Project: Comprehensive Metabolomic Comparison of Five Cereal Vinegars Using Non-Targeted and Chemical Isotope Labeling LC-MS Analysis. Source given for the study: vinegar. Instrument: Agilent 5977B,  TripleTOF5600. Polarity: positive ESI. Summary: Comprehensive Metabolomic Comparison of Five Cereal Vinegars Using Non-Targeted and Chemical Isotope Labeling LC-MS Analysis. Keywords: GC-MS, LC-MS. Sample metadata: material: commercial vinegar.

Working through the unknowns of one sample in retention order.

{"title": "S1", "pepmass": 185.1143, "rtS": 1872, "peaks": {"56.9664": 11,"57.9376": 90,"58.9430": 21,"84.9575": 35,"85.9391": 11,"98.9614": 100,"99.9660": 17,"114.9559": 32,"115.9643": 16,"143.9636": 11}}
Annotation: Likely inorganic or metal-containing ion.

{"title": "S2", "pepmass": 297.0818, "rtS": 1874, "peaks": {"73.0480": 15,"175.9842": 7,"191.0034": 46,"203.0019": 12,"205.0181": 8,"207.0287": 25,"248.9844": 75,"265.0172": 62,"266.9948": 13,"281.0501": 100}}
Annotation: Likely siloxane background ion.

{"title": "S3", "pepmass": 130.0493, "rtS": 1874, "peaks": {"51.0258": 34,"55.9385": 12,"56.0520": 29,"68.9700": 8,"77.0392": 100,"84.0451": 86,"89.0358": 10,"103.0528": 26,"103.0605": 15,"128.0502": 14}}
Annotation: Composition C5H8NO3+; not identified further.

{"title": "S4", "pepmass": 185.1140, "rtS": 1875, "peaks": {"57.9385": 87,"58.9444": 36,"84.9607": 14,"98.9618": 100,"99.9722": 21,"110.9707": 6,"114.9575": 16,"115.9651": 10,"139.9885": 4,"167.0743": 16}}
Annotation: Likely inorganic or metal-containing ion.

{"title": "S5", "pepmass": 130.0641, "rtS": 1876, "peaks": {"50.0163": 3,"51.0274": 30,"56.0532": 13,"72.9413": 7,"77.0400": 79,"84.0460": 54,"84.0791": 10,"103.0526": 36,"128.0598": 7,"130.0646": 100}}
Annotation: Tentative composition C9H8N+. This scan alone may not settle the call.

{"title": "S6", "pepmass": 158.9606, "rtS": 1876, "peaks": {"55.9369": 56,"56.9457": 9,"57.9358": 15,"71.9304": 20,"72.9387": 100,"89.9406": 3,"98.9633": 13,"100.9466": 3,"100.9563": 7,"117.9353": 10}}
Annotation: Likely inorganic or metal-containing ion.

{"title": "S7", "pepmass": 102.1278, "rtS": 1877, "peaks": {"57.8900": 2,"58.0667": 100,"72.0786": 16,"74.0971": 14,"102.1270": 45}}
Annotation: Composition C6H16N+; not identified further. This scan alone may not settle the call. Some main peaks are unassigned, so the spectrum may be mixed.

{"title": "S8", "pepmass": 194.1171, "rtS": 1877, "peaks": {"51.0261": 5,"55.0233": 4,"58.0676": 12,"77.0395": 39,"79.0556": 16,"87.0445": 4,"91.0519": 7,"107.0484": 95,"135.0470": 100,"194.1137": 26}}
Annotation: Composition C11H16NO2+; not identified further. This scan alone may not settle the call.
Peak assignments: 77.0395 = C6H5+ | 107.0484 = C7H7O+ (loss of C4H9NO)
Candidates for C11H16NO2 [M]+, with the chance of each: 0.22 (4-carboxyphenyl)methyl-trimethylazanium, C[N+](C)(C)Cc1ccc(C(=O)O)cc1 | 0.04 C[N+](C)(C)CC(=O)c1ccc(O)cc1 (in silico) | 0.74 none of these

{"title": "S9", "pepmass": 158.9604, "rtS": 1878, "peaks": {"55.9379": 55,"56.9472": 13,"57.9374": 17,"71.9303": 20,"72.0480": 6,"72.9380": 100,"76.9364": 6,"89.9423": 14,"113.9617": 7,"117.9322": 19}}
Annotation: Likely inorganic or metal-containing ion.

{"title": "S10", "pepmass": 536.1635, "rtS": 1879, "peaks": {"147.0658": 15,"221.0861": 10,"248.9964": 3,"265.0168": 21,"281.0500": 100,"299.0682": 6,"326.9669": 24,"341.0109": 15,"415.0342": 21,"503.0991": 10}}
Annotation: Likely siloxane background ion.

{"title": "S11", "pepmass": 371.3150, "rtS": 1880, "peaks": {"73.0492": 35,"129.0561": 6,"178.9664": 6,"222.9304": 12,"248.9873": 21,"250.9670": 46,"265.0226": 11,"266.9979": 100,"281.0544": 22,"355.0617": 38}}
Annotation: Likely siloxane background ion.

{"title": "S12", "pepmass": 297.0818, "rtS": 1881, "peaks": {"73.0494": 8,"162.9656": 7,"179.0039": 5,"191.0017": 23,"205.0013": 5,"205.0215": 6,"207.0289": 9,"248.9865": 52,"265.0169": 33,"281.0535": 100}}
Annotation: Likely siloxane background ion.

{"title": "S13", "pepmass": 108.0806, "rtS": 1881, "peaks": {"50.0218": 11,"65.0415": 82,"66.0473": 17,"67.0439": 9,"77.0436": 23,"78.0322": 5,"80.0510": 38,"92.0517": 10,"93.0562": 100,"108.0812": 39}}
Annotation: Tentative composition C7H10N+. The call may need more than this one scan.

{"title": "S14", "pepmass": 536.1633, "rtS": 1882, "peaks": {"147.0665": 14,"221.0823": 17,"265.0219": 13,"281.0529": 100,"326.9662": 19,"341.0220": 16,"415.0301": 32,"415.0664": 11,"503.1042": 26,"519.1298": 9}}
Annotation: Likely siloxane background ion.

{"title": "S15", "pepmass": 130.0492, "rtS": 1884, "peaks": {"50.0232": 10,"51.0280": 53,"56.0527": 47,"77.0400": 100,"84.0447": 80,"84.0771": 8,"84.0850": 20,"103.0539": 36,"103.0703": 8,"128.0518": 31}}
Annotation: Composition C5H8NO3+; not identified further. Some main peaks are unassigned, so the spectrum may be mixed.

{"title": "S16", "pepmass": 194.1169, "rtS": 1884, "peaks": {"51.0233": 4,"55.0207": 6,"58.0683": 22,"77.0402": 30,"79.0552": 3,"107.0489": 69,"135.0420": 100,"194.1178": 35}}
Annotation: Composition C11H16NO2+; not identified further. This scan alone may not settle the call. Some main peaks are unassigned, so the spectrum may be mixed.

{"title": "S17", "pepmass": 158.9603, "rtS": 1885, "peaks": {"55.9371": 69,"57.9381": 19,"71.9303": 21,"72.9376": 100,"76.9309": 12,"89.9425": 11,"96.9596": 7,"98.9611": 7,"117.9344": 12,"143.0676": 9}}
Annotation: Likely inorganic or metal-containing ion.

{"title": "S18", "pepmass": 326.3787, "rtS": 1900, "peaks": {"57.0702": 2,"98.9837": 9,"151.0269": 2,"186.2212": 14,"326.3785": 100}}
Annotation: Tentatively Didecyl-dimethylammonium, CCCCCCCCCC[N+](C)(C)CCCCCCCCCC or a related isomer (C22H48N, [M]+). Likely class: Organonitrogen compounds.
Peak assignments: 57.0702 = C4H9+ | 186.2212 = C12H28N+ | 326.3785 = C22H48N+ precursor
Candidates for C22H48N [M]+, with the chance of each: 0.32 Didecyl-dimethylammonium, CCCCCCCCCC[N+](C)(C)CCCCCCCCCC | 0.68 none of these

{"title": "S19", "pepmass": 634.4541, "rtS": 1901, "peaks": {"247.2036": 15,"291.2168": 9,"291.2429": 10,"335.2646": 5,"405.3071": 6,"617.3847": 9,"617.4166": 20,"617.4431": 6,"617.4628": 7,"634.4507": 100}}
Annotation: Composition C33H64NO10+; not identified further. This scan alone may not settle the call.

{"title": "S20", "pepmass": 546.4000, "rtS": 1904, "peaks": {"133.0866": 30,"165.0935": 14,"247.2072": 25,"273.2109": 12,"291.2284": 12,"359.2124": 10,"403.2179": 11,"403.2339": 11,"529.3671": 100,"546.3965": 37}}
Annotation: Tentative composition C29H56NO8+. This scan alone may not settle the call.

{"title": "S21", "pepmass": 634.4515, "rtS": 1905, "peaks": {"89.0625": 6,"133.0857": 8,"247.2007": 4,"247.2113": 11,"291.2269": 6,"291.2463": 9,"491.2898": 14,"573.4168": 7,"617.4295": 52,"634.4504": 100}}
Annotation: [M+NH4]+ of C33H60O10; best candidate, uncertain: Nonoxynol-9, CCCCCCCCCc1ccc(OCCOCCOCCOCCOCCOCCOCCOCCOCCO)cc1. Likely class: Phenol ethers.
Peak assignments: 133.0857 = C6H13O3+ | 617.4295 = C33H61O10+ (loss of NH3) | 634.4504 = C33H64NO10+ precursor
Candidates for C33H60O10 [M+NH4]+, with the chance of each: 0.62 Nonoxynol-9, CCCCCCCCCc1ccc(OCCOCCOCCOCCOCCOCCOCCOCCOCCO)cc1 | 0.38 none of these

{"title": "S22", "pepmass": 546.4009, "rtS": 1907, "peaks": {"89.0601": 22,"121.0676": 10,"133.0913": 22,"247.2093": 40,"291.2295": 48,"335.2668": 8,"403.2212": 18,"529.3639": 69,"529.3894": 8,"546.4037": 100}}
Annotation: Tentative composition C29H56NO8+. This scan alone may not settle the call.

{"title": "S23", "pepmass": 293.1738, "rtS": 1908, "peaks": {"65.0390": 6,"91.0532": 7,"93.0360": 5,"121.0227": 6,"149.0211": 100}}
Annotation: Tentative composition C17H25O4+. The call may need more than this one scan. Some main peaks are unassigned, so the spectrum may be mixed.

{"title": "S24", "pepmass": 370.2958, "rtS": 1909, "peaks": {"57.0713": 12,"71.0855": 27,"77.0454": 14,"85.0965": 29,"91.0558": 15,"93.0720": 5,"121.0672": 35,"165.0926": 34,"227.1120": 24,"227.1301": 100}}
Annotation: Tentative composition C21H40NO4+. This scan alone may not settle the call.

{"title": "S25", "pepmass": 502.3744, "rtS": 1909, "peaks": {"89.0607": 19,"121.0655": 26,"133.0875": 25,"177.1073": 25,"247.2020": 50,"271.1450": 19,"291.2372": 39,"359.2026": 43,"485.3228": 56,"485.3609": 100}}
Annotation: Tentative composition C27H52NO7+. Some main peaks are unassigned, so the spectrum may be mixed.

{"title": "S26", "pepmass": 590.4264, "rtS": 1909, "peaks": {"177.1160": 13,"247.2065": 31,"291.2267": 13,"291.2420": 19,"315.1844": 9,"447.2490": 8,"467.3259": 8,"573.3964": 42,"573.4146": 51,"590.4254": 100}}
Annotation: Tentative composition C31H60NO9+. This scan alone may not settle the call.

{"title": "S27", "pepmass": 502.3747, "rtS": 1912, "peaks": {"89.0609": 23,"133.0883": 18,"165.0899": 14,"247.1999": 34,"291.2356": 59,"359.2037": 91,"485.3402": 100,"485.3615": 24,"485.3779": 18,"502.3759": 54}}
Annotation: Tentative composition C27H52NO7+. This scan alone may not settle the call.

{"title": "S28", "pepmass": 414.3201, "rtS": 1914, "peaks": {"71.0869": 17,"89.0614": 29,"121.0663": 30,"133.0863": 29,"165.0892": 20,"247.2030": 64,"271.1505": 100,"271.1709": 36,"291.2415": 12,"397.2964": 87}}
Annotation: Composition C23H44NO5+; not identified further. This scan alone may not settle the call.

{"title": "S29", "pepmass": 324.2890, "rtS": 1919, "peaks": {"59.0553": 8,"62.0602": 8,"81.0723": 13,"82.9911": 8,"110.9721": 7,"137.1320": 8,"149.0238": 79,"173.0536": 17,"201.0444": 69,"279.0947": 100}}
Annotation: Tentative composition C20H38NO2+. The call may need more than this one scan. Some main peaks are unassigned, so the spectrum may be mixed.

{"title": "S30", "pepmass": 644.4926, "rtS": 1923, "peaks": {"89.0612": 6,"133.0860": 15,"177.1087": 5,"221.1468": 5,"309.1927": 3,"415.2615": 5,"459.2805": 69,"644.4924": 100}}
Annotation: Tentatively CCCCCCCCCCCCOCCOCCOCCOCCOCCOCCOCCOCCOCCOCCO or a related isomer (C32H66O11, [M+NH4]+). Likely class: Organooxygen compounds.
Peak assignments: 133.0860 = C6H13O3+ | 309.1927 = C14H29O7+ | 459.2805 = C20H43O11+ | 644.4924 = C32H70NO11+ precursor
Candidates for C32H66O11 [M+NH4]+, with the chance of each: 0.35 CCCCCCCCCCCCOCCOCCOCCOCCOCCOCCOCCOCCOCCOCCO | 0.03 CCCCCCCCCCC(C)OCCOCCOCCOCCOCCOCCOCCOCCOCCOCCO (in silico) | 0.62 none of these

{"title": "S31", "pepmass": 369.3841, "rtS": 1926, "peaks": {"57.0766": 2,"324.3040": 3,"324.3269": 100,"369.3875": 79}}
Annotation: Likely Stearamidopropyl dimethylamine, CCCCCCCCCCCCCCCCCC(=O)NCCCN(C)C or a close isomer (C23H48N2O, [M+H]+). Likely class: Fatty Acyls.
Peak assignments: 324.3269 = C21H42NO+ (loss of C2H7N) | 369.3875 = C23H49N2O+ precursor
Candidates for C23H48N2O [M+H]+, with the chance of each: 0.81 Stearamidopropyl dimethylamine, CCCCCCCCCCCCCCCCCC(=O)NCCCN(C)C | 0.19 none of these

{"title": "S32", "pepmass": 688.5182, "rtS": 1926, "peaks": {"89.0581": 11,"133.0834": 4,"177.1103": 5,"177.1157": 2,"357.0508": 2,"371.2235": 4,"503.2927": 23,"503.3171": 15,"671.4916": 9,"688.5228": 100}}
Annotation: Tentative composition C34H74NO12+. This scan alone may not settle the call.

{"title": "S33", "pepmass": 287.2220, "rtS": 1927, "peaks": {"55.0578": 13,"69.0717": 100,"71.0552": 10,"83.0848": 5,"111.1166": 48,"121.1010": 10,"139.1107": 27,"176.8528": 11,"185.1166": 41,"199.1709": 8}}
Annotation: Tentative composition C16H31O4+. This ion alone may not settle the call. Some main peaks are unassigned, so the spectrum may be mixed.

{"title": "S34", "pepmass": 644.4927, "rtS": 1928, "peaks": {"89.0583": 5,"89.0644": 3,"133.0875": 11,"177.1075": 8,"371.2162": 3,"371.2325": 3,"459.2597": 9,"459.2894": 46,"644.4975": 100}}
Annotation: Composition C32H70NO11+; not identified further. This scan alone may not settle the call.
